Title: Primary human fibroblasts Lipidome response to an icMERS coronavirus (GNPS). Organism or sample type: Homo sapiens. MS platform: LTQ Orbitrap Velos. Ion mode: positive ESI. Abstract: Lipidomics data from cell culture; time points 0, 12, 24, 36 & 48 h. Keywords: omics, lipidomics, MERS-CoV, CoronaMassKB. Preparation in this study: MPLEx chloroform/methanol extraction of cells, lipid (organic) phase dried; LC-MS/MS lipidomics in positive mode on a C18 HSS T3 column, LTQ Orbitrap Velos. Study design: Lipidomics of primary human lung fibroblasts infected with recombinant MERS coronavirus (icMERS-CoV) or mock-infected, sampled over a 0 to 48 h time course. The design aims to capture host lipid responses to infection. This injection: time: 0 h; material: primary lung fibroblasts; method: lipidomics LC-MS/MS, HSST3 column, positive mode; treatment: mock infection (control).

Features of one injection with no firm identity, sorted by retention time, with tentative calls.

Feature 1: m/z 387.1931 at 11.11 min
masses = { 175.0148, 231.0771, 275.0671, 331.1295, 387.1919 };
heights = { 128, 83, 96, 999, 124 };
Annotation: Mass differences fit C4H8 to 331.1295. Formula candidates: C19H32O6P+ (score 0.14, explains 100%). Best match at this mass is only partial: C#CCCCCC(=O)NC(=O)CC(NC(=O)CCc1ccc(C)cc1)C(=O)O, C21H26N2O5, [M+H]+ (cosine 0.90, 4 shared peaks).

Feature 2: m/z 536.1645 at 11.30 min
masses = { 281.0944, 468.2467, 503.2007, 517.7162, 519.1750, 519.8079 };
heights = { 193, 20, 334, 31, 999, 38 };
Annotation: Reads as siloxane background ion. A better scan would help confirm this. Estimated probability 0.93.

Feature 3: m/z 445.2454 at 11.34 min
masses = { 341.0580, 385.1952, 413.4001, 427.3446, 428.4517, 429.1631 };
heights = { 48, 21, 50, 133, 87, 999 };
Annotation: Reads as siloxane background ion. A better scan would help confirm this. Estimated probability 0.90.

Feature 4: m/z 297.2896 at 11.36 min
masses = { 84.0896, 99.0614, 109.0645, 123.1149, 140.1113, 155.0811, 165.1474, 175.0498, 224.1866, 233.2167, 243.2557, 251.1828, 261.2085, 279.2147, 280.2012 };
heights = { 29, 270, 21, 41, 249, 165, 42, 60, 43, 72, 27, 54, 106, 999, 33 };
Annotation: Ion formula C18H37N2O+; adduct and structure open. A better scan would help confirm this. Much of the strong signal is not assigned to this ion.

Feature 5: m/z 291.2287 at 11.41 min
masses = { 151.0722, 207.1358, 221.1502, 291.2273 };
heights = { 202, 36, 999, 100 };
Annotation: Formula: undetermined. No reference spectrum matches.

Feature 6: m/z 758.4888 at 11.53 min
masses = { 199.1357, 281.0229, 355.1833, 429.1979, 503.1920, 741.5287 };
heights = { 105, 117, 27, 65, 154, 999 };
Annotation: Best ion formula, uncertain: C36H72NO15+. A better scan would help confirm this. Much of the strong signal is not assigned to this ion.

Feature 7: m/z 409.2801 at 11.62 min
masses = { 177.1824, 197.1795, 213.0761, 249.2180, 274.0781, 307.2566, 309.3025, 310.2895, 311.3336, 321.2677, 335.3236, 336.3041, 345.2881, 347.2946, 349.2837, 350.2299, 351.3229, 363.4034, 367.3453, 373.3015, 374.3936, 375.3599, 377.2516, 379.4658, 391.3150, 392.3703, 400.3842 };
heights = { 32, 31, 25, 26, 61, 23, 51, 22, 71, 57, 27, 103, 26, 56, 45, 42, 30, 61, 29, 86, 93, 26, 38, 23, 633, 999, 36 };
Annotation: Ion formula C21H37N4O4+; adduct and structure open. This ion alone may not settle the call. Much of the strong signal is not assigned to this ion.

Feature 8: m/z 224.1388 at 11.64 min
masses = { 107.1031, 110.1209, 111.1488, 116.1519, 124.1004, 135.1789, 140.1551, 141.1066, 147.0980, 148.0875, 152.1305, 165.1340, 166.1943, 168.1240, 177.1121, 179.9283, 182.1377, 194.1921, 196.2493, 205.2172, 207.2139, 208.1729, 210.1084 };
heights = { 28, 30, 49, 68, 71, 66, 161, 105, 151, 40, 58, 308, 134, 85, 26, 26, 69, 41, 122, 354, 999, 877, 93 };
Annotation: Ion formula C11H18N3O2+; adduct and structure open. A better scan would help confirm this.

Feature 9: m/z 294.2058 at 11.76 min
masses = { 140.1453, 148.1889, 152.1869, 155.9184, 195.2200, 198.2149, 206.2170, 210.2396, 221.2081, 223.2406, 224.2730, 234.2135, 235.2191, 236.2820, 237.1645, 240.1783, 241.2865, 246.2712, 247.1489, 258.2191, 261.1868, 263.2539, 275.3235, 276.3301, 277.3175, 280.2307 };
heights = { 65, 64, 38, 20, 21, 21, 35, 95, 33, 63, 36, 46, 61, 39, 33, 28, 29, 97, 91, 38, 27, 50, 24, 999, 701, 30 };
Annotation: Best ion formula, uncertain: C17H28NO3+. Much of the strong signal is not assigned to this ion.

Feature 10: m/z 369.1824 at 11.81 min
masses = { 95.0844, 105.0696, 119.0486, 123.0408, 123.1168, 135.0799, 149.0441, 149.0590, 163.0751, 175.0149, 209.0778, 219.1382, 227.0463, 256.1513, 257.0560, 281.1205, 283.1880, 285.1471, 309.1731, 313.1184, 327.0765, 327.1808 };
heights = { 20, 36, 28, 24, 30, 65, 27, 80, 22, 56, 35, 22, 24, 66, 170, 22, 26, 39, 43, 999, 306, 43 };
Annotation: Mass differences fit C4H8 to 313.1184. Best ion formula, uncertain: C21H25N2O4+. A better scan would help confirm this. Estimated probability 0.65.

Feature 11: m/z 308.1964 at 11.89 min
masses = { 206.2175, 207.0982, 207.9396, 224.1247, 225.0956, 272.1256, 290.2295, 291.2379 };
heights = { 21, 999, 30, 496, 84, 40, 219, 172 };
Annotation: Ion C16H26N3O3+, likely [M+H]+ of C16H25N3O3; structure open. A better scan would help confirm this. Estimated probability 0.91.

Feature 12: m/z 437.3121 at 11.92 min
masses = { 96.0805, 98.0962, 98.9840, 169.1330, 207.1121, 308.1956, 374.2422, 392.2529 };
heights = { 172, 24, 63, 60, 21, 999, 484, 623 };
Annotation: Mass differences fit C2H7N to 392.2529. Fragment formulas: 392.2529 C21H34N3O4+, 374.2422 C21H32N3O3+, 308.1956 C16H26N3O3+, 96.0805 C6H10N+. Best ion formula, uncertain: C23H41N4O4+. Estimated probability 0.54.

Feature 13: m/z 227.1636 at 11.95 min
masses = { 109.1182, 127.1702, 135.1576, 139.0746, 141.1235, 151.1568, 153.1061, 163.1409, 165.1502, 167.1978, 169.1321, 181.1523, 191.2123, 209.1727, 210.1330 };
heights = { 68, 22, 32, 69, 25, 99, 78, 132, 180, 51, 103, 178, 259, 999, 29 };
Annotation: Ion formula C13H23O3+; adduct and structure open. A better scan would help confirm this. Much of the strong signal is not assigned to this ion.

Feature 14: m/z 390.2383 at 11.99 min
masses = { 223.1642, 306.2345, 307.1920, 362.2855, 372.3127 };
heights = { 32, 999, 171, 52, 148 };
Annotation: Best ion formula, uncertain: C21H32N3O4+. A better scan would help confirm this. Much of the strong signal is not assigned to this ion.

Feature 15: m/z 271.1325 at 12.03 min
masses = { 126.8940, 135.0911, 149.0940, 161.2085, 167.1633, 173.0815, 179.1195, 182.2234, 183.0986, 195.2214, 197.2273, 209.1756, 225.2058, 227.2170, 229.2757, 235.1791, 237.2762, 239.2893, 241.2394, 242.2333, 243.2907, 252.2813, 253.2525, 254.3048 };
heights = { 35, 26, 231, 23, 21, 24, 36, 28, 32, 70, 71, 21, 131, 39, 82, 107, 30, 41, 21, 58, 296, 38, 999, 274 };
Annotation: Ion formula C17H19O3+; adduct and structure open. A better scan would help confirm this.
